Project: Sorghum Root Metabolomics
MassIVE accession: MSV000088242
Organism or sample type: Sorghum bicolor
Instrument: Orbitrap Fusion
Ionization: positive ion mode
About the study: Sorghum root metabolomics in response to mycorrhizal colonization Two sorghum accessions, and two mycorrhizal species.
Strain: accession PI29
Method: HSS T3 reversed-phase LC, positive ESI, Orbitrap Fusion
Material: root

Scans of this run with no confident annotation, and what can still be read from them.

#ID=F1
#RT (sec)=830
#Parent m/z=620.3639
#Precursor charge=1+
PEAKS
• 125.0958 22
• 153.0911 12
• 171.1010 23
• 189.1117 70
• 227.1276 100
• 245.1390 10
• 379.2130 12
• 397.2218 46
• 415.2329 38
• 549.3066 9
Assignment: Ion formula probably C30H54NO12+.
Peak formulas, by exact mass: 125.0958 = C8H13O+; 153.0911 = C9H13O2+; 171.1010 = C9H15O3+; 189.1117 = C9H17O4+; 227.1276 = C12H19O4+; 397.2218 = C21H33O7+

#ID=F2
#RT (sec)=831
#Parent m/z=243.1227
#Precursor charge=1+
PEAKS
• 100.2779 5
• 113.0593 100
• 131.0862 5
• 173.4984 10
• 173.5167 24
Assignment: Ion formula probably C12H19O5+. A better scan would help confirm this. Estimated probability 0.69.
Peak formulas, by exact mass: 113.0593 = C6H9O2+
Candidates for C12H18O5 [M+H]+, with the chance of each: C=C(C)C(=O)OCCOCCOC(=O)C(=C)C: 0.24; other: 0.76

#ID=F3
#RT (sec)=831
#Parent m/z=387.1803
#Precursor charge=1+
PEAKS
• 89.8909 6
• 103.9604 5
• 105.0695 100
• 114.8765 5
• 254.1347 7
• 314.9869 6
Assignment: Tentatively Cc1ccc(C2OC3COC(c4ccc(C)cc4)OC3C(C(O)CO)O2)cc1 (C22H26O6, [M+H]+). Estimated probability 0.54.
Peak formulas, by exact mass: 105.0695 = C8H9+
Candidates for C22H26O6 [M+H]+, with the chance of each: Cc1ccc(C2OC3COC(c4ccc(C)cc4)OC3C(C(O)CO)O2)cc1: 0.54; other: 0.46

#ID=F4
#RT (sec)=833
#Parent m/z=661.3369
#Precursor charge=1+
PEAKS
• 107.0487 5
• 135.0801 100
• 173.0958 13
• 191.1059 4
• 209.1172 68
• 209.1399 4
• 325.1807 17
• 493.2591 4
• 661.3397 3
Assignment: Tentatively CC(C)(c1ccc(OCC(O)CO)cc1)c1ccc(OCC(O)COc2ccc(C(C)(C)c3ccc(OCC(O)CO)cc3)cc2)cc1 (C39H48O9, [M+H]+). Likely class: Benzene and substituted derivatives. Estimated probability 0.66.
Peak formulas, by exact mass: 107.0487 = C7H7O+; 135.0801 = C9H11O+; 173.0958 = C12H13O+; 209.1172 = C12H17O3+; 661.3397 = C39H49O9+ precursor
Candidates for C39H48O9 [M+H]+, with the chance of each: CC(C)(c1ccc(OCC(O)CO)cc1)c1ccc(OCC(O)COc2ccc(C(C)(C)c3ccc(OCC(O)CO)cc3)cc2)cc1: 0.66; COC(O)COc1ccc(C(C)(C)c2ccc(OCC(O)COc3ccc(C(C)(C)c4ccc(OCC(O)OC)cc4)cc3)cc2)cc1: 0.11; other: 0.23

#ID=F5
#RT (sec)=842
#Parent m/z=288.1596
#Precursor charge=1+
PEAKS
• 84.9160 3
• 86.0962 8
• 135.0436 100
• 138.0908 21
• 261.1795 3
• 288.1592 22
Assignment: Likely Piperanine, O=C(C=CCCc1ccc2c(c1)OCO2)N1CCCCC1 or a close isomer (C17H21NO3, [M+H]+). Estimated probability 0.78.
Peak formulas, by exact mass: 86.0962 = C5H12N+; 135.0436 = C8H7O2+; 138.0908 = C8H12NO+; 288.1592 = C17H22NO3+ precursor
Candidates for C17H21NO3 [M+H]+, with the chance of each: Piperanine, O=C(C=CCCc1ccc2c(c1)OCO2)N1CCCCC1: 0.30; other: 0.70

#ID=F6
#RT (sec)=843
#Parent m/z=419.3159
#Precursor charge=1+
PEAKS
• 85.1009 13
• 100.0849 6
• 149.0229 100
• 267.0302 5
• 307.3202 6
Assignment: C26H43O4+; most likely C26H42O4 as [M+H]+. No structure assigned. Likely class: Benzene and substituted derivatives. Estimated probability 0.77.
Peak formulas, by exact mass: 85.1009 = C6H13+; 149.0229 = C8H5O3+
Candidates for C26H42O4 [M+H]+, with the chance of each: Diisononyl phthalate, CC(C)CCCCCCOC(=O)c1ccccc1C(=O)OCCCCCCC(C)C: 0.30; Dinonyl phthalate, CCCCCCCCCOC(=O)c1ccccc1C(=O)OCCCCCCCCC: 0.06; Octyl decyl phthalate, CCCCCCCCCCOC(=O)c1ccccc1C(=O)OCCCCCCCC: 0.06; other: 0.58

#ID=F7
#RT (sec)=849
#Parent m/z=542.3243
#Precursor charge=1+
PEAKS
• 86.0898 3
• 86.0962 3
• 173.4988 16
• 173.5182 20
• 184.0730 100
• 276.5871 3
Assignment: Composition C28H49NO7P+; not identified further. Likely class: Glycerophospholipids. Estimated probability 0.92.
Peak formulas, by exact mass: 184.0730 = C5H15NO4P+

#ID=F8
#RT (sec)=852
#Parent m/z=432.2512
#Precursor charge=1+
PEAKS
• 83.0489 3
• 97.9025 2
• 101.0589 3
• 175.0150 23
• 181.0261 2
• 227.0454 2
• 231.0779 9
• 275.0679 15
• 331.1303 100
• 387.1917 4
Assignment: Candidate ion formulas, none certain: C21H39NO6P+, score 0.58. If C21H39NO6P+: fragment formulas: 387.1917 C19H32O6P+, 331.1303 C15H24O6P+, 275.0679 C11H16O6P+, 231.0779 C10H16O4P+, 175.0150 C6H8O4P+. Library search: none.

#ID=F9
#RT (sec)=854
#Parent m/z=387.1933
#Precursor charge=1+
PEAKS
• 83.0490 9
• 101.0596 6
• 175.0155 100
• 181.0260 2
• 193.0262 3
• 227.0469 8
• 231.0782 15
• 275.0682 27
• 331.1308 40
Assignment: Fragments with one fitting formula: 101.0596 C5H9O2+, 83.0490 C5H7O+. No confident formula. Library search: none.

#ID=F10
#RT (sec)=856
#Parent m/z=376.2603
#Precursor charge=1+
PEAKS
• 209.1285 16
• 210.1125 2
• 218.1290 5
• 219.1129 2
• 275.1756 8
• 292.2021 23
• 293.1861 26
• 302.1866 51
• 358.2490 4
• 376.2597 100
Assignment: [M+H]+ of C21H33N3O3, probably CC(C)(C)C(=O)Nc1cc(NC(=O)C(C)(C)C)cc(NC(=O)C(C)(C)C)c1. Estimated probability 0.75.
Peak formulas, by exact mass: 209.1285 = C11H17N2O2+; 210.1125 = C11H16NO3+; 218.1290 = C12H16N3O+; 219.1129 = C12H15N2O2+; 293.1861 = C16H25N2O3+ loss of C5H9N; 302.1866 = C19H26O3+•; 376.2597 = C21H34N3O3+ precursor
Candidates for C21H33N3O3 [M+H]+, with the chance of each: CC(C)(C)C(=O)Nc1cc(NC(=O)C(C)(C)C)cc(NC(=O)C(C)(C)C)c1: 0.75; other: 0.25

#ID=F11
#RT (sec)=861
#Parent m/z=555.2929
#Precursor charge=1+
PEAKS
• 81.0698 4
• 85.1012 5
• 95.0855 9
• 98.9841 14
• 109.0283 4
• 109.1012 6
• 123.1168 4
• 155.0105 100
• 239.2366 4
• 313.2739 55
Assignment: Likely the lipid LPI 16:0 (C25H49O12P, [M+H-H2O]+). Estimated probability 0.82.
Peak formulas, by exact mass: 81.0698 = C6H9+; 85.1012 = C6H13+; 95.0855 = C7H11+; 98.9841 = H4O4P+; 109.1012 = C8H13+; 123.1168 = C9H15+; 155.0105 = C3H8O5P+

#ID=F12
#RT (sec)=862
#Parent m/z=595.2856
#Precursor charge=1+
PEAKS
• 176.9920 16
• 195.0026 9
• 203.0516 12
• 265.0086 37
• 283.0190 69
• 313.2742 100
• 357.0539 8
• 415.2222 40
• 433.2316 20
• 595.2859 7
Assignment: Composition C25H49NaO12P+; not identified further.

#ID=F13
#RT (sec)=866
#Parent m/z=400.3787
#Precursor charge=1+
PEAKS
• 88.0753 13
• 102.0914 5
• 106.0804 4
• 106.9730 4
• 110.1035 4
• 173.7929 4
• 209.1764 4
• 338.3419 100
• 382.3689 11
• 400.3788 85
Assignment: C24H50NO3+; most likely C24H49NO3 as [M+H]+. No structure assigned.

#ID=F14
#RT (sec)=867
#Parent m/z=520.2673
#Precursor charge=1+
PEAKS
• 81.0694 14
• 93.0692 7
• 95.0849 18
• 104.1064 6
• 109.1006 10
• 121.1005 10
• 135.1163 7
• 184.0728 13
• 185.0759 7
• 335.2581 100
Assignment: Tentatively the lipid LPS 18:3 (C24H42NO9P, [M+H]+). Estimated probability 0.67.
Peak formulas, by exact mass: 81.0694 = C6H9+; 93.0692 = C7H9+; 95.0849 = C7H11+; 104.1064 = C5H14NO+; 109.1006 = C8H13+; 121.1005 = C9H13+; 135.1163 = C10H15+; 184.0728 = C5H15NO4P+; 335.2581 = C21H35O3+

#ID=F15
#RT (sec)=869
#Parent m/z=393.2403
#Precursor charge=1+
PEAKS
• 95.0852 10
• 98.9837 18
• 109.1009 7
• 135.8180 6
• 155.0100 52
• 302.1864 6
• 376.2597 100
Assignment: Ion formula probably C19H38O6P+. Much of the strong signal is not assigned to this ion.

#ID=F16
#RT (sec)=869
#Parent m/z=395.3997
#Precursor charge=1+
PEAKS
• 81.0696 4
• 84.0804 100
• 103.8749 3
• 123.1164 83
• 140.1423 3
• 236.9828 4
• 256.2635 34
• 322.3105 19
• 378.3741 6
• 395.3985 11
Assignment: Likely N-(2,2,6,6-tetramethylpiperidin-4-yl)hexadecanamide, CCCCCCCCCCCCCCCC(=O)NC1CC(C)(C)NC(C)(C)C1 or a close isomer (C25H50N2O, [M+H]+). Estimated probability 0.70.
Peak formulas, by exact mass: 84.0804 = C5H10N+; 123.1164 = C9H15+; 256.2635 = C16H34NO+; 322.3105 = C21H40NO+ loss of C4H11N; 395.3985 = C25H51N2O+ precursor
Candidates for C25H50N2O [M+H]+, with the chance of each: N-(2,2,6,6-tetramethylpiperidin-4-yl)hexadecanamide, CCCCCCCCCCCCCCCC(=O)NC1CC(C)(C)NC(C)(C)C1: 0.70; other: 0.30

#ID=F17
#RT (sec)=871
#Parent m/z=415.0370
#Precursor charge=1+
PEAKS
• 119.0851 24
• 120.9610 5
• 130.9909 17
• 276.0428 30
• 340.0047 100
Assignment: Mass differences fit C2H5NO2 to 340.0047. Fragments with one fitting formula: 119.0851 C9H11+. No confident formula. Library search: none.

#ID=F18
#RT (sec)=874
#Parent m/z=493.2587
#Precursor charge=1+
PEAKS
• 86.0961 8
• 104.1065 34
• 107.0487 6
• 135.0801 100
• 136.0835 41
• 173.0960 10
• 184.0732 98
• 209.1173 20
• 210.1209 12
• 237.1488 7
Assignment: Fragments with one fitting formula: 135.0801 C9H11O+, 107.0487 C7H7O+, 104.1065 C5H14NO+, 86.0961 C5H12N+. No confident formula. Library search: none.

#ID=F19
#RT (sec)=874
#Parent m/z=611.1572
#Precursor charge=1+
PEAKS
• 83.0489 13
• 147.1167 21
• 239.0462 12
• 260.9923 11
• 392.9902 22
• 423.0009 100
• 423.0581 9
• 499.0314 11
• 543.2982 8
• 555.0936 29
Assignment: Mass differences fit C4H8 to 555.0936. Fragments with one fitting formula: 147.1167 C11H15+, 83.0489 C5H7O+. No confident formula. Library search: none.

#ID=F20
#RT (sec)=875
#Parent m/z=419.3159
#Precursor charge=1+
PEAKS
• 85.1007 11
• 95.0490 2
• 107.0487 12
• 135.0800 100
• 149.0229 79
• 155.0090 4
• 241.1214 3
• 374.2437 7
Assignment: Ion formula probably C26H43O4+. Likely class: Benzene and substituted derivatives. Estimated probability 0.83.
Peak formulas, by exact mass: 85.1007 = C6H13+; 107.0487 = C7H7O+; 135.0800 = C9H11O+; 149.0229 = C8H5O3+

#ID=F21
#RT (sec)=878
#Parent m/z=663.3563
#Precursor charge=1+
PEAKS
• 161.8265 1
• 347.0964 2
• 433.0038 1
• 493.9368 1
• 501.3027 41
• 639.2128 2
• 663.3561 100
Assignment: Ion formula probably C30H56NaO14+.
Peak formulas, by exact mass: 347.0964 = C14H19O10+; 501.3027 = C24H46NaO9+; 663.3561 = C30H56NaO14+ precursor

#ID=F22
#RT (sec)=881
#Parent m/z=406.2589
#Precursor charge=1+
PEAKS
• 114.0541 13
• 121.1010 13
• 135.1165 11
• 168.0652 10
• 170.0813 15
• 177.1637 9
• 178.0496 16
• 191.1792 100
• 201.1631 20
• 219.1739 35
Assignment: C23H36NO5+; most likely C23H35NO5 as [M+H]+. No structure assigned. Estimated probability 0.71.
Peak formulas, by exact mass: 114.0541 = C5H8NO2+; 121.1010 = C9H13+; 135.1165 = C10H15+; 168.0652 = C8H10NO3+; 170.0813 = C8H12NO3+; 177.1637 = C13H21+; 178.0496 = C9H8NO3+; 191.1792 = C14H23+; 201.1631 = C15H21+; 219.1739 = C15H23O+

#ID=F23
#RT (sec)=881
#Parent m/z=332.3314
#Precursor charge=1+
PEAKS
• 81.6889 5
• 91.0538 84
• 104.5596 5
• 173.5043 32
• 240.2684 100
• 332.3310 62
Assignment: [M]+ of C23H42N: Benzyl-dimethyl-tetradecylammonium, CCCCCCCCCCCCCC[N+](C)(C)Cc1ccccc1, or an isomer much like it. Likely class: Benzene and substituted derivatives. Estimated probability 0.97.
Peak formulas, by exact mass: 91.0538 = C7H7+; 240.2684 = C16H34N+ loss of C7H8; 332.3310 = C23H42N+ precursor
Candidates for C23H42N [M]+, with the chance of each: Benzyl-dimethyl-tetradecylammonium, CCCCCCCCCCCCCC[N+](C)(C)Cc1ccccc1: 0.97; other: 0.03

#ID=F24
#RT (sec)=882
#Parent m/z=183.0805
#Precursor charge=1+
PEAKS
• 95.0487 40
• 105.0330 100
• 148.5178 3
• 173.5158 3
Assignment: [M+H]+ of C13H10O, probably Benzophenone, O=C(c1ccccc1)c1ccccc1. Estimated probability 0.88.
Peak formulas, by exact mass: 95.0487 = C6H7O+ loss of C7H4; 105.0330 = C7H5O+ benzoyl
Candidates for C13H10O [M+H]+, with the chance of each: Benzophenone, O=C(c1ccccc1)c1ccccc1: 0.88; other: 0.12

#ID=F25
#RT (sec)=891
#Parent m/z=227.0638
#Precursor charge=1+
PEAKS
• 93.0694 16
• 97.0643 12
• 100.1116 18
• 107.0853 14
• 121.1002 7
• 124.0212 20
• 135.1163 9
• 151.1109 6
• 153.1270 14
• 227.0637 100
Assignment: Ion formula probably C13H11N2S+.

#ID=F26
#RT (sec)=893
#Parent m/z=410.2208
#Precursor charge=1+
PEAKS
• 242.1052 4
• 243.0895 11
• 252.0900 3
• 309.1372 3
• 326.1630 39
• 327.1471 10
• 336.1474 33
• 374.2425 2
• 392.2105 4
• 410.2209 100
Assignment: Ion formula probably C21H33ClN3O3+. Estimated probability 0.57.
Peak formulas, by exact mass: 242.1052 = C11H17ClN3O+; 243.0895 = C11H16ClN2O2+; 252.0900 = C12H15ClN3O+; 336.1474 = C19H25ClO3+•; 374.2425 = C21H32N3O3+ loss of HCl; 410.2209 = C21H33ClN3O3+ precursor

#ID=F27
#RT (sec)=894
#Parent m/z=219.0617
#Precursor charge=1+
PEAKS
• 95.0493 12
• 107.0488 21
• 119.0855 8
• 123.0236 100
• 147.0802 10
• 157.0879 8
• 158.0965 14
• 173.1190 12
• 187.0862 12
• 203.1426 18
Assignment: Tentatively 4,4`-Difluorobenzophenonen, O=C(c1ccc(F)cc1)c1ccc(F)cc1 or a related isomer (C13H8F2O, [M+H]+). Likely class: Benzene and substituted derivatives. Estimated probability 0.67.
Peak formulas, by exact mass: 95.0493 = C6H7O+; 107.0488 = C7H7O+
Candidates for C13H8F2O [M+H]+, with the chance of each: 4,4`-Difluorobenzophenonen, O=C(c1ccc(F)cc1)c1ccc(F)cc1: 0.36; other: 0.64

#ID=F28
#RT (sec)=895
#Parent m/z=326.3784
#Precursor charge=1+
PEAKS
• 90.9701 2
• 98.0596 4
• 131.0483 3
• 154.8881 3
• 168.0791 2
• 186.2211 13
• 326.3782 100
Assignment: Composition C22H48N+; not identified further.

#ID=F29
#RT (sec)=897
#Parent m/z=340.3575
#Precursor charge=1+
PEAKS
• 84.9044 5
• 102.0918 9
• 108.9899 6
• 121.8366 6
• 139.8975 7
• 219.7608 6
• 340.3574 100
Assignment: Ion formula probably C22H46NO+. This ion alone may not settle the call.

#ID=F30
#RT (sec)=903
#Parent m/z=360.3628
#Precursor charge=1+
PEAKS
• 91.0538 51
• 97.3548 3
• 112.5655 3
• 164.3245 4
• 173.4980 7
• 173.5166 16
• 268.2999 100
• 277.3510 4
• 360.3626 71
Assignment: [M]+ of C25H46N: Cetalkonium, CCCCCCCCCCCCCCCC[N+](C)(C)Cc1ccccc1, or an isomer much like it. Estimated probability 0.93.
Peak formulas, by exact mass: 91.0538 = C7H7+; 268.2999 = C18H38N+ loss of C7H8; 360.3626 = C25H46N+ precursor
Candidates for C25H46N [M]+, with the chance of each: Cetalkonium, CCCCCCCCCCCCCCCC[N+](C)(C)Cc1ccccc1: 0.93; other: 0.07
